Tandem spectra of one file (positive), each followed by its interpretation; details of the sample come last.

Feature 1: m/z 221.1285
# FAINT, 0-5%
147.080 [C10H11O+ loss of C2H6N2O],161.095,161.108 [C10H13N2+ loss of C2H4O2],176.107 [C11H14NO+ loss of CH3NO],179.082 [C9H11N2O2+ loss of C3H6],188.094,203.081
# MODERATE, 5-25%
73.047,91.058,146.084 [C9H10N2+•],175.075 [C11H11O2+ loss of CH6N2]
# INTENSE, 25-100%
175.123 [C11H15N2+ loss of CH2O2],203.118 [C12H15N2O+ loss of H2O],221.129 [C12H17N2O2+ precursor]
Annotation: C12H17N2O2+; most likely C12H16N2O2 as [M+H]+. No structure assigned. (p = 0.74). RT = 93 s

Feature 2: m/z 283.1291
# MODERATE, 5-25%
89.060 [C4H9O2+ loss of C9H10N2O3],135.081 [C9H11O+ loss of C4H8N2O4],192.102 [C11H14NO2+ loss of C2H5NO3],218.203,220.097 [C12H14NO3+ loss of CH5NO2],237.124 [C12H17N2O3+ loss of CH2O2],238.108 [C12H16NO4+ loss of CH3NO],248.092 [C13H14NO4+ loss of H2O + NH3],265.085,266.101,266.998
# INTENSE, 25-100%
265.119 [C13H17N2O4+ loss of H2O],268.978,283.129 [C13H19N2O5+ precursor]
Annotation: Tentative composition C13H19N2O5+. (p = 0.65). RT = 93 s

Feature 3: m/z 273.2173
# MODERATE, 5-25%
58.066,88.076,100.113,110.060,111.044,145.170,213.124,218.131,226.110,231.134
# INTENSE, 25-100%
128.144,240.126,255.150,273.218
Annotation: The ion is C14H29N2O3+. This scan alone may not settle the call. RT = 94 s

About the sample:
Source given for the study: environmental samples
Acquired on: Q Exactive HF
Preparation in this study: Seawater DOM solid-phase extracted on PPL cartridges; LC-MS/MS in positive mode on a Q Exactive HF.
Setting: incubation experiment E3
Extract: PPL solid-phase extraction
Material: seawater dissolved organic matter
Method: LC-MS/MS positive mode, Q Exactive HF
Dataset: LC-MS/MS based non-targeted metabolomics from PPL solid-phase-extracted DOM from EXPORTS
Tags: DOM, LC-MS/MS
